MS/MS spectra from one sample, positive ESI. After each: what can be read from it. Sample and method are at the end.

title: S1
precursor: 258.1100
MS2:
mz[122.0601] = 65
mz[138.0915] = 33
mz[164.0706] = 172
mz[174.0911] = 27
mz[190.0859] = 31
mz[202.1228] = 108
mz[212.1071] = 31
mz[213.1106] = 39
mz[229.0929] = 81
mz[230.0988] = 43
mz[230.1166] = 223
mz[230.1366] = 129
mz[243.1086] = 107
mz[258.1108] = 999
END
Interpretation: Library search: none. No confident formula. Fragments with one fitting formula: 138.0915 C8H12NO+, 122.0601 C7H8NO+. It comes off at 6.3 min.

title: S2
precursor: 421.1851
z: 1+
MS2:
mz[131.0854] = 133 C10H11+
mz[133.1009] = 147
mz[135.0804] = 150 C9H11O+
mz[173.0966] = 141 C12H13O+
mz[269.1532] = 137 C18H21O2+
mz[297.1481] = 185 C19H21O3+
mz[311.1639] = 218 C20H23O3+
mz[329.1739] = 158 C20H25O4+ (loss of C2H4O4)
mz[339.1592] = 170 C21H23O4+ (loss of CH6O4)
mz[357.1696] = 385 C21H25O5+ (loss of CH2O2 + H2O)
mz[375.1815] = 160 C21H27O6+ (loss of CH2O2)
mz[385.1609] = 218
mz[403.1739] = 377 C22H27O7+ (loss of H2O)
mz[421.1859] = 999 C22H29O8+ (precursor)
END
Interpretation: C22H29O8+; most likely C22H28O8 as [M+H]+. No structure assigned. Confidence 0.84. It comes off at 6.4 min.
Possible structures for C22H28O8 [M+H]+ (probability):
CC1CC12C(=O)C1=C(C(=O)C2O)C2(C)CCCC(C)(CC(=O)O)C2C(O)C1OC=O (0.10)
other (0.90)

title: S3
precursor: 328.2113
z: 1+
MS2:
mz[95.0854] = 66 C7H11+
mz[97.0648] = 109 C6H9O+
mz[113.0961] = 187 C7H13O+
mz[137.0959] = 22
mz[155.1067] = 999 C9H15O2+
mz[205.1227] = 21
mz[219.1388] = 46 C14H19O2+
mz[265.1436] = 74 C15H21O4+ (loss of C2H9NO)
mz[287.1247] = 36
mz[293.1376] = 57
mz[293.1751] = 38
mz[311.1483] = 63
END
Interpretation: Ion formula probably C17H30NO5+. Confidence 0.53. It comes off at 6.5 min.

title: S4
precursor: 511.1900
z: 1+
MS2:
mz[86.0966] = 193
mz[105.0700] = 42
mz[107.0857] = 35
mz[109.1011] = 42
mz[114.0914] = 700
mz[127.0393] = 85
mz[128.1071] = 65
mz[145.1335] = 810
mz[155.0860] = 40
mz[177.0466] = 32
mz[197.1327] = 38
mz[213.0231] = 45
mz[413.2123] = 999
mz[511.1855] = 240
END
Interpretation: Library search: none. No confident formula. Mass differences fit H3PO4 to 413.2123. Fragments with one fitting formula: 145.1335 C7H17N2O+, 128.1071 C7H14NO+, 127.0393 C6H7O3+, 114.0914 C6H12NO+, 86.0966 C5H12N+. Commonly read as 86.0966 (leucine or isoleucine immonium), though other structures fit. It comes off at 6.5 min.

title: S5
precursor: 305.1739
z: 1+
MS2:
mz[85.0285] = 225 C4H5O2+
mz[119.0858] = 219 C9H11+
mz[151.0755] = 704 C9H11O2+
mz[165.0907] = 211 C10H13O2+
mz[189.1275] = 282 C13H17O+
mz[207.1376] = 564 C13H19O2+ (loss of C5H6O2)
mz[211.1480] = 382 C16H19+ (loss of C2H6O4)
mz[245.1528] = 272 C16H21O2+ (loss of C2H4O2)
mz[247.1323] = 256 C15H19O3+ (loss of C3H6O)
mz[259.1692] = 312 C17H23O2+ (loss of CH2O2)
mz[269.1895] = 281
mz[287.1641] = 603 C18H23O3+ (loss of H2O)
mz[287.2001] = 812
mz[305.1737] = 999 C18H25O4+ (precursor)
END
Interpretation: Ion formula probably C18H25O4+. Confidence 0.81. It comes off at 6.7 min.

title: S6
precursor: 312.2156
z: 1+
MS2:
mz[85.0285] = 999 C4H5O2+
mz[111.0442] = 189 C6H7O2+
mz[133.1012] = 242
mz[180.1381] = 192 C11H18NO+
mz[191.1080] = 158
mz[204.1579] = 236
mz[209.1173] = 515 C12H17O3+
mz[231.1387] = 99 C15H19O2+ (loss of C2H11NO2)
mz[249.1482] = 288 C15H21O3+ (loss of C2H9NO)
mz[259.1332] = 154
mz[267.1596] = 305 C15H23O4+ (loss of C2H7N)
mz[277.1429] = 429
mz[295.1542] = 270
mz[312.2165] = 860 C17H30NO4+ (precursor)
END
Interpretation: Ion formula probably C17H30NO4+. A better scan would help confirm this. Confidence 0.54. It comes off at 6.7 min.

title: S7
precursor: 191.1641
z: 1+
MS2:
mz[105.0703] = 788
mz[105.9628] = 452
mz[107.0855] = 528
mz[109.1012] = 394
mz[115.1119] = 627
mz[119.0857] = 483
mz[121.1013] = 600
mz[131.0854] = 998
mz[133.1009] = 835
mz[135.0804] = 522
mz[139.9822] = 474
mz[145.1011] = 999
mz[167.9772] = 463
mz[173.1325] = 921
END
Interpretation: C10H23O3+; most likely C10H22O3 as [M+H]+. No structure assigned. Some main peaks are unassigned, so the spectrum may be mixed. It comes off at 6.8 min.

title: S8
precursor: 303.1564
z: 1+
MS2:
mz[105.0698] = 38 C8H9+
mz[107.0855] = 41 C8H11+
mz[145.1011] = 55
mz[149.0961] = 42 C10H13O+
mz[157.1012] = 45 C12H13+
mz[215.1435] = 39 C15H19O+ (loss of CH5NaO3)
mz[239.1425] = 44
mz[243.1381] = 48 C16H19O2+ (loss of H5NaO2)
mz[245.1149] = 496 C13H18NaO3+ (loss of C3H6O)
mz[257.1534] = 93
mz[285.1230] = 236
mz[285.1496] = 44
mz[285.1809] = 76
mz[303.1565] = 999 C16H24NaO4+ (precursor)
END
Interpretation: Ion formula probably C16H24NaO4+. The call may need more than this one scan. Confidence 0.58. It comes off at 7.0 min.

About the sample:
Source given for the study: environmental samples
Mass spectrometer: Q Exactive
Preparation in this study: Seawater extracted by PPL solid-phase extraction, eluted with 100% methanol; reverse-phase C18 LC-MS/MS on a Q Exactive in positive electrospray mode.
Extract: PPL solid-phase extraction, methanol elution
Material: seawater dissolved organic matter
Latitude and longitude as deposited: 34.85 N, 121.59 W
Method: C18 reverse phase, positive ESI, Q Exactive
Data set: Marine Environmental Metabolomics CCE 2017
